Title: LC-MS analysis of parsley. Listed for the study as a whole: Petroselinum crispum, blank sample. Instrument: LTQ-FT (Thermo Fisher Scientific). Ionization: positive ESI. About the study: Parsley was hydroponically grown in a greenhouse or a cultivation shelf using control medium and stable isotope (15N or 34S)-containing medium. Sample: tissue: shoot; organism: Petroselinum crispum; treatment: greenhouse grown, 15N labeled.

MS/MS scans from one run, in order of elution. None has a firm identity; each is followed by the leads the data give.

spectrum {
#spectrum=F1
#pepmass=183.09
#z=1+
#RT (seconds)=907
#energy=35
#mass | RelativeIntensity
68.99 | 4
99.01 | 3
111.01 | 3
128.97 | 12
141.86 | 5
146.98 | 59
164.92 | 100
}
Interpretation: Best ion formula, uncertain: C6H15O6+. This scan alone may not settle the call.

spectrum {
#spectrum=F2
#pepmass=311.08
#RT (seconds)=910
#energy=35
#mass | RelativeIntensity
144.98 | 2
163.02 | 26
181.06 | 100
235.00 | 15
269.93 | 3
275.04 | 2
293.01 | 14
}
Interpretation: Best ion formula, uncertain: C12H15N4O4S+. This spectrum alone may not be enough to confirm it.

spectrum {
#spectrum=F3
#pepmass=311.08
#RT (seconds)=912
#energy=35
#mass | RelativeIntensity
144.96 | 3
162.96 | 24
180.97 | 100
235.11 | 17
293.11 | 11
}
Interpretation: Best ion formula, uncertain: C12H15N4O4S+. This spectrum alone may not be enough to confirm it.

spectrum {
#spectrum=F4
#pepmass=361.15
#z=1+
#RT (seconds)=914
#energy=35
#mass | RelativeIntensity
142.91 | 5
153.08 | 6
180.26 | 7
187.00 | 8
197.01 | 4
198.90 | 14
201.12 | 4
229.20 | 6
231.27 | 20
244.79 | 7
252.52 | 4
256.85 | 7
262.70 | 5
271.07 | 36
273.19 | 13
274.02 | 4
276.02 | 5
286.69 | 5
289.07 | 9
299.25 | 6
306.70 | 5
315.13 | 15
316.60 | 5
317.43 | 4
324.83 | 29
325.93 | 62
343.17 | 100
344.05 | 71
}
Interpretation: Best ion formula, uncertain: C12H26NO11+. The selected precursor is its M+1 isotope peak.

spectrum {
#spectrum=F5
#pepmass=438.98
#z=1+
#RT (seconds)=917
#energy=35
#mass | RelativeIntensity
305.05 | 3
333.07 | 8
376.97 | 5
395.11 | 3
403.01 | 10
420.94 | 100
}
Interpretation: Likely inorganic or metal-containing ion. This scan alone may not settle the call. Confidence 0.75.

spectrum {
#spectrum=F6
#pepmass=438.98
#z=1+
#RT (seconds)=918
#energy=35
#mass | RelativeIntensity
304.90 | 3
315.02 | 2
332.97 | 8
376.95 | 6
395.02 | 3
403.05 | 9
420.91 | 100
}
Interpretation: Likely inorganic or metal-containing ion. This scan alone may not settle the call. Confidence 0.78.

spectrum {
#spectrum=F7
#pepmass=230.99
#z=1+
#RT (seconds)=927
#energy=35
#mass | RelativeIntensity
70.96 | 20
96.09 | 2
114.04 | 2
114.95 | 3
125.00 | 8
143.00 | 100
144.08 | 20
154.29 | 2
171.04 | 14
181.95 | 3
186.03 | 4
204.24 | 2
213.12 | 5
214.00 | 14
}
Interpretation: Best ion formula, uncertain: C6H8KO7+. Another ion of the same compound would help confirm this. Confidence 0.89.

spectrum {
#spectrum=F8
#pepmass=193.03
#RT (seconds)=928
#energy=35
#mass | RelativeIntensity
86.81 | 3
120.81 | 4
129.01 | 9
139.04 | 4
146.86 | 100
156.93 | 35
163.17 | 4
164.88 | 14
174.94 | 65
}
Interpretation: The ion is C6H9O7+. Another ion of the same compound would help confirm this. The spectrum may be mixed.

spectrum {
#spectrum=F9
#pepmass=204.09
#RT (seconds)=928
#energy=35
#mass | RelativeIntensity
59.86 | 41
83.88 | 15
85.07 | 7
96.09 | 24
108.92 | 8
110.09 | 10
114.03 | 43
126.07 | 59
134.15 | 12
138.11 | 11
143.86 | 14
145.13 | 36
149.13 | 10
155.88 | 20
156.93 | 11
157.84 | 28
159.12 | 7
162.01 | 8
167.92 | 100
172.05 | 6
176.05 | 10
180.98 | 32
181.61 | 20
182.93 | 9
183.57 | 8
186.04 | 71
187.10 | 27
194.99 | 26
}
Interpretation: Best ion formula, uncertain: C8H14NO5+. This spectrum alone may not be enough to confirm it.

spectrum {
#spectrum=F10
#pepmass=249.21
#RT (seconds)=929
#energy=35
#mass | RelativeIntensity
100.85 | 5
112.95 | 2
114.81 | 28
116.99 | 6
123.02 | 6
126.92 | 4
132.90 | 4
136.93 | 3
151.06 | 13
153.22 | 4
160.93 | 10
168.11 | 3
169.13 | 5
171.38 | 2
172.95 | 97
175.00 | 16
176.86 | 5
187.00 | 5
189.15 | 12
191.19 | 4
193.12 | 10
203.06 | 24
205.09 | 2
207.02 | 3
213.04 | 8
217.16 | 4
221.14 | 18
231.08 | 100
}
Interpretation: Best ion formula, uncertain: C13H29O4+. This spectrum alone may not be enough to confirm it.

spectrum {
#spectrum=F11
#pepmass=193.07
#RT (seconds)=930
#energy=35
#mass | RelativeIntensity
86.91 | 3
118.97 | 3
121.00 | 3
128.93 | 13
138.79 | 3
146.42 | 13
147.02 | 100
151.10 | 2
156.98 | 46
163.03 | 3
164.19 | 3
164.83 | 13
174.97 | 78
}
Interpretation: Best ion formula, uncertain: C7H13O6+. This spectrum alone may not be enough to confirm it. The spectrum may be mixed.

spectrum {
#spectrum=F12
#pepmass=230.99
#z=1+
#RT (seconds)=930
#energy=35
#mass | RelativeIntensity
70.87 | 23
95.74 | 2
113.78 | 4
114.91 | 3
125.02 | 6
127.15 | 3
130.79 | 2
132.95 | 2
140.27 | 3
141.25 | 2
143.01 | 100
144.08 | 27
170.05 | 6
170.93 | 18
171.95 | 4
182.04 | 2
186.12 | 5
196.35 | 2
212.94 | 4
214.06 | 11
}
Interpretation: Best ion formula, uncertain: C6H8KO7+. Another ion of the same compound would help confirm this.

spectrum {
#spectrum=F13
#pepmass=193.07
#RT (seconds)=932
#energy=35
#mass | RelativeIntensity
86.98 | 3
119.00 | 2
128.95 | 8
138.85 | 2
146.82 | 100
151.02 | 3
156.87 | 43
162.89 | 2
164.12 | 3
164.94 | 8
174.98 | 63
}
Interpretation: Best ion formula, uncertain: C7H13O6+. This scan alone may not settle the call. The spectrum may be mixed.

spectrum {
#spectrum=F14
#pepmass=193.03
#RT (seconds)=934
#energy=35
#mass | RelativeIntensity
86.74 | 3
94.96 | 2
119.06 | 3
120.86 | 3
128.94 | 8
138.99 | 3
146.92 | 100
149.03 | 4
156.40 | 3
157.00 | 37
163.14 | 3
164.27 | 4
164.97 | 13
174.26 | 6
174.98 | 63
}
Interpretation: Best ion formula, uncertain: C6H9O7+. Another ion of the same compound would help confirm this. The spectrum may be mixed.

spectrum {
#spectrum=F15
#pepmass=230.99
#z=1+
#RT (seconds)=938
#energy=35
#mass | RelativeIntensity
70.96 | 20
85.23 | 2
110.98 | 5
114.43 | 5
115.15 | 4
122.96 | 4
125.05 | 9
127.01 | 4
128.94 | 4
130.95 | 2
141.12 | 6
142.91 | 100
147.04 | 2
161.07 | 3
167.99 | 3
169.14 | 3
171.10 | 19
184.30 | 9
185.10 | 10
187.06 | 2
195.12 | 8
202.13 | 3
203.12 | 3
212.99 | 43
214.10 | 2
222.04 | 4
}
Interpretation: Best ion formula, uncertain: C6H8KO7+. Another ion of the same compound would help confirm this.
